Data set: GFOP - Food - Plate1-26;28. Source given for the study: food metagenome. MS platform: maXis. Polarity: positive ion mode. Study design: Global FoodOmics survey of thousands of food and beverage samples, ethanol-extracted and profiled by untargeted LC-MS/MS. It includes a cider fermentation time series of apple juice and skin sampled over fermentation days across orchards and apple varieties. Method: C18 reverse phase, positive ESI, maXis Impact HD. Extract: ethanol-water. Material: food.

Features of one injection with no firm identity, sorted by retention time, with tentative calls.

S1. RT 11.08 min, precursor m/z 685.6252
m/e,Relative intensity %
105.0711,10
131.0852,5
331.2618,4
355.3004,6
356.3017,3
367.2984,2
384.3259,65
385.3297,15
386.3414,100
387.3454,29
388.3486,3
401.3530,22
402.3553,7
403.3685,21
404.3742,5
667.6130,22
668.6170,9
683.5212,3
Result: Ion formula probably C44H81N2O3+. (p = 0.59).
Assigned peaks: m/z 131.0852 C10H11+; m/z 355.3004 C25H39O+; m/z 384.3259 C26H42NO+; m/z 386.3414 C26H44NO+; m/z 401.3530 C26H45N2O+; m/z 403.3685 C26H47N2O+; m/z 667.6130 C44H79N2O2+ (loss of H2O)
Candidates for C44H80N2O3 [M+H]+, with the chance of each: CCCCCCCCCCCCCCCCCC(=O)NCc1cccc(CNC(=O)CCCCCCCCCCC(O)CCCCCC)c1 26%; not listed 74%

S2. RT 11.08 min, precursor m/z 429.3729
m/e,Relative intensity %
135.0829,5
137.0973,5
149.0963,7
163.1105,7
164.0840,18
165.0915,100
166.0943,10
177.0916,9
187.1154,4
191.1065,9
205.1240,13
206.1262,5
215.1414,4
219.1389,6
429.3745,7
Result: C29H49O2+; most likely C29H48O2 as [M+H]+. No structure assigned. (p = 0.73).
Assigned peaks: m/z 137.0973 C9H13O+; m/z 149.0963 C10H13O+; m/z 164.0840 C10H12O2+•; m/z 165.0915 C10H13O2+; m/z 177.0916 C11H13O2+; m/z 191.1065 C12H15O2+; m/z 219.1389 C14H19O2+; m/z 429.3745 C29H49O2+ precursor
Candidates for C29H48O2 [M+H]+, with the chance of each: C=C(C)CCCC(C)CCCC(C)CCCC1(C)CCc2c(C)c(O)c(C)c(C)c2O1 30%; C=C(C)C(CCC(C)CCCC(C)C)CCC1(C)CCc2c(C)c(O)c(C)c(C)c2O1 3%; not listed 67%

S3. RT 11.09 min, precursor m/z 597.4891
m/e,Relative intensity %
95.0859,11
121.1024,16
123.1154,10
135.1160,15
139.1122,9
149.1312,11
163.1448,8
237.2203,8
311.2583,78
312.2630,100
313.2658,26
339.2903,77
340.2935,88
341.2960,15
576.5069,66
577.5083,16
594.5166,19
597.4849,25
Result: Ion formula probably C39H65O4+. This scan alone may not settle the call.

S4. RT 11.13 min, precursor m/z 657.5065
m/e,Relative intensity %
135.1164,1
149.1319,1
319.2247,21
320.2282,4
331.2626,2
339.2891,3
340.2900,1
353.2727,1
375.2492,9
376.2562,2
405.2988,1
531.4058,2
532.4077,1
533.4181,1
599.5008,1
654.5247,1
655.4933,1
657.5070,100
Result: C39H70NaO6+; most likely C39H70O6 as [M+Na]+. No structure assigned. (p = 0.90).
Assigned peaks: m/z 319.2247 C18H32NaO3+; m/z 531.4058 C33H55O5+; m/z 657.5070 C39H70NaO6+ precursor

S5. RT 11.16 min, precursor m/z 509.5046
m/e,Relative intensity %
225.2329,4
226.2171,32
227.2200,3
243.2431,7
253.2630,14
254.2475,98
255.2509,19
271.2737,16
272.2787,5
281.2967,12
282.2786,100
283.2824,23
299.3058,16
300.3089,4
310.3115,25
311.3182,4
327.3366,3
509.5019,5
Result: [M+H]+ of C32H64N2O2; a weak lead is N-[2-(tetradecanoylamino)ethyl]hexadecanamide, CCCCCCCCCCCCCCCC(=O)NCCNC(=O)CCCCCCCCCCCCC or something close to it. Class: Fatty Acyls. (p = 0.50).
Assigned peaks: m/z 225.2329 C14H29N2+; m/z 226.2171 C14H28NO+; m/z 243.2431 C14H31N2O+; m/z 254.2475 C16H32NO+; m/z 281.2967 C18H37N2+; m/z 282.2786 C18H36NO+; m/z 299.3058 C18H39N2O+; m/z 310.3115 C20H40NO+; m/z 509.5019 C32H65N2O2+ precursor
Candidates for C32H64N2O2 [M+H]+, with the chance of each: N-[2-(tetradecanoylamino)ethyl]hexadecanamide, CCCCCCCCCCCCCCCC(=O)NCCNC(=O)CCCCCCCCCCCCC 50%; not listed 50%

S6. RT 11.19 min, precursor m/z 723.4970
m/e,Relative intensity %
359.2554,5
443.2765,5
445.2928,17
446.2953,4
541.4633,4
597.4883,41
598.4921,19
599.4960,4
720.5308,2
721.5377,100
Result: Ion formula probably C41H72O8P+.

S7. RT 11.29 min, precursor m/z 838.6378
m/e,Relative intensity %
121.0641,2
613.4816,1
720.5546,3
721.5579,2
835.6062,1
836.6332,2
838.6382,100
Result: Tentatively the lipid HexCer 40:1;O4 (C46H89NO10, [M+Na]+). Another ion of the same compound would help confirm this. (p = 0.62).
Assigned peaks: m/z 121.0641 C8H9O+

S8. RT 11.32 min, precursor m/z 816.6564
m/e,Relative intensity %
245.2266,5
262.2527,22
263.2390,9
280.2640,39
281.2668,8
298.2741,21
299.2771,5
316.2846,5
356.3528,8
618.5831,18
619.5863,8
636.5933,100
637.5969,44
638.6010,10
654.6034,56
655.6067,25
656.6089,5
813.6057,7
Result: Tentatively the lipid HexCer 40:1;O4 (C46H89NO10, [M+H]+). (p = 0.67).
Assigned peaks: m/z 245.2266 C18H29+; m/z 262.2527 C18H32N+; m/z 280.2640 C18H34NO+; m/z 298.2741 C18H36NO2+; m/z 316.2846 C18H38NO3+; m/z 356.3528 C22H46NO2+; m/z 618.5831 C40H76NO3+; m/z 636.5933 C40H78NO4+; m/z 654.6034 C40H80NO5+
